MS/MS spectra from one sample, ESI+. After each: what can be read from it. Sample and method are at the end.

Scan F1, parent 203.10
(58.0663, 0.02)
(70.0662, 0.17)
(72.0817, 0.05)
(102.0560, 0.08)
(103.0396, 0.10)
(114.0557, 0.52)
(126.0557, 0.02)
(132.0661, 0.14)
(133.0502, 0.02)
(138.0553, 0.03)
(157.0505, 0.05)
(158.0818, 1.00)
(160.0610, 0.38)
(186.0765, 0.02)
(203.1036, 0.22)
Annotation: No formula scored well. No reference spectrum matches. Eluted at 14.5 min.

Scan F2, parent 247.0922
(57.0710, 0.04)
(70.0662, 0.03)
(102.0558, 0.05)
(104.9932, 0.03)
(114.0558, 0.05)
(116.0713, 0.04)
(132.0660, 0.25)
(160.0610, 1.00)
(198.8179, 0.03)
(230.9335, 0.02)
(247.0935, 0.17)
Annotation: Low-mass fragments fit 132.0660 C5H10NO3+, 114.0558 C5H8NO2+, 102.0558 C4H8NO2+. No formula scored well. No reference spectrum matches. Eluted at 14.5 min.

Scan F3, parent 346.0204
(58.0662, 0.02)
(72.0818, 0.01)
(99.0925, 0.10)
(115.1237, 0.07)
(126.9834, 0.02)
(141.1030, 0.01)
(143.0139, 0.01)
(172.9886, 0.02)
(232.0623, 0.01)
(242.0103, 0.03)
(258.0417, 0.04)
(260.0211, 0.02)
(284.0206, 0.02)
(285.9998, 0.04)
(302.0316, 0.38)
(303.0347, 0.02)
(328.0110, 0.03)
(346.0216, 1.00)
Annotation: Low-mass fragments fit 115.1237 C6H15N2+, 99.0925 C5H11N2+. No formula scored well. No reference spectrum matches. Eluted at 14.5 min.

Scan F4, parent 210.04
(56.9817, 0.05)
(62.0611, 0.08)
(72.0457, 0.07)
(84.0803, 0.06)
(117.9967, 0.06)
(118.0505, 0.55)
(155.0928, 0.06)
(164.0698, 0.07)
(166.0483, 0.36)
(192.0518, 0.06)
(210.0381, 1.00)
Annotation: No formula scored well. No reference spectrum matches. Eluted at 14.5 min.

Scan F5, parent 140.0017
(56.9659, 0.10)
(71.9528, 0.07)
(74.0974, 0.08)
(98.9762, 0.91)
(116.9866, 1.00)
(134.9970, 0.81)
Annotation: Reads as inorganic or metal-containing ion. (p = 0.80). Eluted at 14.6 min.

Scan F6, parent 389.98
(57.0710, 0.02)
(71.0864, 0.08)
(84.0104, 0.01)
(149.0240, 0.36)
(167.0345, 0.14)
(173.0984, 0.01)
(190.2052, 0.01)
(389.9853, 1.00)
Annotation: Low-mass fragments fit 71.0864 C5H11+. No formula scored well. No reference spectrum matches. Eluted at 14.6 min.

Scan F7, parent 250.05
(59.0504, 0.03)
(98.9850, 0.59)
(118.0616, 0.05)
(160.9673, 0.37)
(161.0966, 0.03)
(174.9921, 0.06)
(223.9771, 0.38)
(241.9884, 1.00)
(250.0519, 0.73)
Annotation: Reads as inorganic or metal-containing ion. (p = 0.80). Eluted at 14.6 min.

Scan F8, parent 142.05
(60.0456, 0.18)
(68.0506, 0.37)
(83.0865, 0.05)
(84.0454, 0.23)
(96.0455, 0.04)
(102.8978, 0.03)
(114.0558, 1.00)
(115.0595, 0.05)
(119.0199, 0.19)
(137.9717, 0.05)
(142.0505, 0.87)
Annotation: Low-mass fragments fit 114.0558 C5H8NO2+, 84.0454 C4H6NO+. No formula scored well. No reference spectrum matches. Eluted at 14.6 min.

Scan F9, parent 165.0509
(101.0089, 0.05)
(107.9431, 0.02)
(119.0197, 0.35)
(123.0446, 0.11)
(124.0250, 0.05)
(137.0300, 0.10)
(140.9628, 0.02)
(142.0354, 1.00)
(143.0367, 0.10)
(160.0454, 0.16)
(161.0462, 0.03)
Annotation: Likely magnesium adduct ion: MgC6H9N2O2+. (p = 0.94). Eluted at 14.7 min.

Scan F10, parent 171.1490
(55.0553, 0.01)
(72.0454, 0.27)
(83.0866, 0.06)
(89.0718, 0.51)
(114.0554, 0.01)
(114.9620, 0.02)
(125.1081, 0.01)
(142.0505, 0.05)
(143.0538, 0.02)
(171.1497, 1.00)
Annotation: Low-mass fragments fit 89.0718 C3H9N2O+, 72.0454 C3H6NO+. No formula scored well. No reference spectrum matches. Eluted at 14.7 min.

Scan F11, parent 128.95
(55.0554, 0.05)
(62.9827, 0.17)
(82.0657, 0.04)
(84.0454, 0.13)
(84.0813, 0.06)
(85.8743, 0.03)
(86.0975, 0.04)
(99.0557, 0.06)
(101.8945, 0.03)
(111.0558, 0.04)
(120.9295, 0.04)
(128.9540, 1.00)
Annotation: No formula scored well. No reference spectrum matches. Eluted at 14.7 min.

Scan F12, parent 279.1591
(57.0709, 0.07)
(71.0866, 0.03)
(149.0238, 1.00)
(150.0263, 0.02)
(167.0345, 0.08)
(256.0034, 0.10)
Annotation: No formula scored well. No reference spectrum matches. Eluted at 14.7 min.

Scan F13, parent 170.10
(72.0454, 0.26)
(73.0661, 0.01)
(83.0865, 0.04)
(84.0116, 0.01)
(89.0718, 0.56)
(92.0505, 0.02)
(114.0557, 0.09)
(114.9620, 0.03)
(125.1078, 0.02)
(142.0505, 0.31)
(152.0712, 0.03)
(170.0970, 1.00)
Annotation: Low-mass fragments fit 83.0865 C6H11+. No formula scored well. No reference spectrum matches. Eluted at 14.8 min.

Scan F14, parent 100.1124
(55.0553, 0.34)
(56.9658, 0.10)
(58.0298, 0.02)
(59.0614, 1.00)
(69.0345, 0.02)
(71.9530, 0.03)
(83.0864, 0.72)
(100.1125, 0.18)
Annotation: Low-mass fragments fit 83.0864 C6H11+. No formula scored well. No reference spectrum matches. Eluted at 14.8 min.

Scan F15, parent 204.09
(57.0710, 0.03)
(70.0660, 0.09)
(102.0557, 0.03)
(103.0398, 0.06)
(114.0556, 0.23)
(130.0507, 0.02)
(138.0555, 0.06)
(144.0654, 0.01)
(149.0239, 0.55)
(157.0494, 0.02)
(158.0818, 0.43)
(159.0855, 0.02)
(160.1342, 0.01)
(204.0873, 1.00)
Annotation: Low-mass fragments fit 138.0555 C7H8NO2+, 70.0660 C4H8N+. No formula scored well. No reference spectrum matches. Eluted at 14.8 min.

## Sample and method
Organism: Rhodospirillales_bacterium
Instrument: Q Exactive
Preparation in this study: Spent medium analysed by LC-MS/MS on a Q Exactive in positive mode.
Material: spent medium
Method: Q Exactive, positive mode, LC-MS/MS
Strain: URHD0017
Treatment: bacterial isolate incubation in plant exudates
Title: Avena isolates exudates uptake
